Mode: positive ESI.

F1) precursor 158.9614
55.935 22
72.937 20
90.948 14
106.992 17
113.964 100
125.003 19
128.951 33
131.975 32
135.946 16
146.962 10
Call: Likely inorganic or metal-containing ion. Eluted at 59 s.

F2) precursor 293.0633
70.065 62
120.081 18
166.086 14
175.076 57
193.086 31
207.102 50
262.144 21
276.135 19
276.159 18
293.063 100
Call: Low-mass fragments fit 70.065 C4H8N+. Possible markers: 70.065 (proline immonium). Formula: undetermined. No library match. Eluted at 54 s.

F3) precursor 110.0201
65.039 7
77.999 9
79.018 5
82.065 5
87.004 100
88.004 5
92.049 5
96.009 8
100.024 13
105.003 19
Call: Reads as magnesium adduct ion (MgC2H4N3O+). Eluted at 45 s.

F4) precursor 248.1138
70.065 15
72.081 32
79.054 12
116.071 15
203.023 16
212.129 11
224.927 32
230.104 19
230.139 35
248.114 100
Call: Mass differences fit H2O to 230.104. Ion C11H14N5O2+, likely [M+H]+ of C11H13N5O2; structure open. This scan alone may not settle the call. Eluted at 50 s.

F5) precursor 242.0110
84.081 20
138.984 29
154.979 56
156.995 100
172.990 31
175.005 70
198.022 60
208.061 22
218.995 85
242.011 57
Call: Reads as iron adduct ion (FeC8H12NO4+). Eluted at 51 s.

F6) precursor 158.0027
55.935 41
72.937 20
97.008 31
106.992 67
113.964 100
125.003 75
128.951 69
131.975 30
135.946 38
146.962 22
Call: Reads as iron adduct ion (FeC5H10O2+). This scan alone may not settle the call. Eluted at 46 s.

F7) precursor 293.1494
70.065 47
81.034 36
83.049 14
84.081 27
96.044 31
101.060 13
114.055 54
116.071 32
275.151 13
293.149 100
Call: Ion formula probably C15H21N2O4+. Another ion of the same compound would help confirm this. Eluted at 47 s.

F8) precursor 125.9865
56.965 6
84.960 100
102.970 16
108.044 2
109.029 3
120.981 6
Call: Reads as calcium adduct ion (CaC3H4NO2+). Eluted at 44 s.

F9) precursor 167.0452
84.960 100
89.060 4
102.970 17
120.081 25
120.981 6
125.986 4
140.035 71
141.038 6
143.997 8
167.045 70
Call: Mass differences fit HCN to 140.035. Ion C7H7N2O3+, likely [M+H]+ of C7H6N2O3; structure open. Eluted at 47 s.

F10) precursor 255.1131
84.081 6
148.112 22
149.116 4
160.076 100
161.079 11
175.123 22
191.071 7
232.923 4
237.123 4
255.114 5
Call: Tentative formulas, best first: C15H15N2O2+ 0.64. Top candidate: [M+H]+ of C15H14N2O2. If C15H15N2O2+: fragment formulas: 160.076 C10H10NO+, 84.081 C5H10N+. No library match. Eluted at 53 s.

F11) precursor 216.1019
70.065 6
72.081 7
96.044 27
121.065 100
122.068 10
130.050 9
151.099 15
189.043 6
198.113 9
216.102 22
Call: Fragments: 121.065 C8H9O+, 96.044 C5H6NO+, 70.065 C4H8N+. Ion formula probably C13H14NO2+. Eluted at 47 s.

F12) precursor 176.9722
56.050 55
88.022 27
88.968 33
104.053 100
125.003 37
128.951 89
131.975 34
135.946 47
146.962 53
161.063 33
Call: Reads as iron adduct ion (FeC3H7NO4+). Eluted at 53 s.

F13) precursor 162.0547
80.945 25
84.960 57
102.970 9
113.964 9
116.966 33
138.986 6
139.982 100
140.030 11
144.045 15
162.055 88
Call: Reads as magnesium adduct ion (MgC3H12N3OS+). Eluted at 46 s.

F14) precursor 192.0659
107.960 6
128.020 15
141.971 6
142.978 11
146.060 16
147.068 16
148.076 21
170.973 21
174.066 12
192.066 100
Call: Mass differences fit CO2 to 148.076, CH2O2 to 146.060. The ion is C10H10NO3+. This scan alone may not settle the call. Eluted at 59 s.

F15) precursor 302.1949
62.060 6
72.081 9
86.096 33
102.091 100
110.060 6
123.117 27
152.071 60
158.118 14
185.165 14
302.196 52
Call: Assigned ions: 158.118 C8H16NO2+, 152.071 C8H10NO2+, 123.117 C9H15+, 102.091 C5H12NO+, 86.096 C5H12N+, 72.081 C4H10N+. Ion C15H28NO5+, likely [M+H]+ of C15H27NO5; structure open. Eluted at 44 s.

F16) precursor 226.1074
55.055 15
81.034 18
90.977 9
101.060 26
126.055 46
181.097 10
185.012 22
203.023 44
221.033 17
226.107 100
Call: Main product ions: 126.055 C6H8NO2+, 101.060 C5H9O2+, 81.034 C5H5O+, 55.055 C4H7+. Ion C11H16NO4+, likely [M+H]+ of C11H15NO4; structure open. Eluted at 50 s.

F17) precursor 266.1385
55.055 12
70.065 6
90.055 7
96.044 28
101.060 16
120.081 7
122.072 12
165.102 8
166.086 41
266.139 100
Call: Mass differences fit C6H10O4 to 120.081. Ion formula probably C14H20NO4+. Another ion of the same compound would help confirm this. Eluted at 42 s.

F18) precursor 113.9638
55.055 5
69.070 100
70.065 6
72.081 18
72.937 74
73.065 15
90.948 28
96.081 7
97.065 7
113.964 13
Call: Reads as iron adduct ion (FeC2H4NO+). This scan alone may not settle the call. Eluted at 47 s.

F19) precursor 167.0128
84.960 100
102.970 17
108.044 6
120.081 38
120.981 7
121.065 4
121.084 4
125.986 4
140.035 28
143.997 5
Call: Reads as calcium adduct ion (CaC5H7N2O2+). Eluted at 43 s.

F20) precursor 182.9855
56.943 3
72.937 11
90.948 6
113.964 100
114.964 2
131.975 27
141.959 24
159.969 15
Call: Likely inorganic or metal-containing ion. Eluted at 52 s.

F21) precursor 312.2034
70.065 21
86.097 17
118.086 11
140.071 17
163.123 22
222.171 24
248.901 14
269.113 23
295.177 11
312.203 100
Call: Mass differences fit NH3 to 295.177. Low-mass fragments fit 163.123 C10H15N2+, 86.097 C5H12N+, 70.065 C4H8N+. Possible markers: 86.097 (leucine or isoleucine immonium), 70.065 (proline immonium). Formula: undetermined. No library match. Eluted at 43 s.

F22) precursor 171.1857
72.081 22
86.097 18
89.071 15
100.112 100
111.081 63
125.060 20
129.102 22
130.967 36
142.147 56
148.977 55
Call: The ion is C10H23N2+. This scan alone may not settle the call. Eluted at 42 s.

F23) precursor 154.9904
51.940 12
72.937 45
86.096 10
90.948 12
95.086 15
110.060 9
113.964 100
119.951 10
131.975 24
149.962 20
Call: Likely inorganic or metal-containing ion. Eluted at 56 s.

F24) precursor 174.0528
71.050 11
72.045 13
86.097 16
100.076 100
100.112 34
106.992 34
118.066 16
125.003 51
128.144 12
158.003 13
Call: Low-mass fragments fit 118.066 C8H8N+, 72.045 C3H6NO+, 71.050 C4H7O+. Formula: undetermined. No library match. Eluted at 56 s.

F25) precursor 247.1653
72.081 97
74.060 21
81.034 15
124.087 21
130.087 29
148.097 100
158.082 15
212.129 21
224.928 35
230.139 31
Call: Mass differences fit NH3 to 230.139, H2O + NH3 to 212.129. Fragments: 230.139 C11H20NO4+, 148.097 C6H14NO3+, 72.081 C4H10N+. Tentatively CCOC(=O)C(NC(=O)C(N)C(C)C)C(C)O or a related isomer (C11H22N2O4, [M+H]+). Eluted at 57 s.
Candidates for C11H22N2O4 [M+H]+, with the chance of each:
- CCOC(=O)C(NC(=O)C(N)C(C)C)C(C)O (0.51)
- something else (0.49)

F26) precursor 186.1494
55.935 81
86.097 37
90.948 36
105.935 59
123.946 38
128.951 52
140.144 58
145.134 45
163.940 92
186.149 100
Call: Mass differences fit CH2O2 to 140.144. Ion C10H20NO2+, likely [M+H]+ of C10H19NO2; structure open. Some main peaks are unassigned, so the spectrum may be mixed. Eluted at 51 s.

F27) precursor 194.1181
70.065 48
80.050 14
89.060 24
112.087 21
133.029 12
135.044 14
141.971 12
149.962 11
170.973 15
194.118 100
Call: Mass differences fit C3H9N to 135.044. Ion formula probably C11H16NO2+. This scan alone may not settle the call. Eluted at 50 s.

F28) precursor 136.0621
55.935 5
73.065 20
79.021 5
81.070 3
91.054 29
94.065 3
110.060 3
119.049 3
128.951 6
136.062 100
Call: Ion formula probably C5H6N5+. The call may need more than this one scan. Eluted at 48 s.

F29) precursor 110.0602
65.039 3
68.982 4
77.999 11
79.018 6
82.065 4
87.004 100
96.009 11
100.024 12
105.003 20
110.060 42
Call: The ion is C6H8NO+. Possibly formed in the source. Some main peaks are unassigned, so the spectrum may be mixed. Eluted at 48 s.

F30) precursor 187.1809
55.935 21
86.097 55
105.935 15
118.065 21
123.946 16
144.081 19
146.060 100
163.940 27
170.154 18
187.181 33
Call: Mass differences fit NH3 to 170.154. Peaks explained: 170.154 C10H20NO+, 86.097 C5H12N+. Ion C10H23N2O+, likely [M+H]+ of C10H22N2O; structure open. Some main peaks are unassigned, so the spectrum may be mixed. Eluted at 57 s.

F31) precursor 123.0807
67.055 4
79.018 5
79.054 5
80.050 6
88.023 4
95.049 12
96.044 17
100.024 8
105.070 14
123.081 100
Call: Mass differences fit H2O to 105.070, C2H4 to 95.049. Ion C8H11O+, likely [M+H]+ of C8H10O; structure open. Eluted at 43 s.

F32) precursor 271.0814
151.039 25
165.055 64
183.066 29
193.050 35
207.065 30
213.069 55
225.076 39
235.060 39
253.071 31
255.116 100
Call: Mass differences fit H2O to 253.071, 2 H2O to 235.060, CH2O2 to 225.076, CH2O2 + H2O to 207.065. Formula: undetermined. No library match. Eluted at 53 s.

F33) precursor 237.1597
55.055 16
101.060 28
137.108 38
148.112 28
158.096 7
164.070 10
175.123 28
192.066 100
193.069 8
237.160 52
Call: Ion formula probably C13H21N2O2+. Eluted at 50 s.

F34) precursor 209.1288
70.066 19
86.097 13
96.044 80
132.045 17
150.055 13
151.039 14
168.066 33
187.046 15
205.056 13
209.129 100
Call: Mass differences fit C3H9N to 150.055. Ion formula probably C11H17N2O2+. Eluted at 56 s.
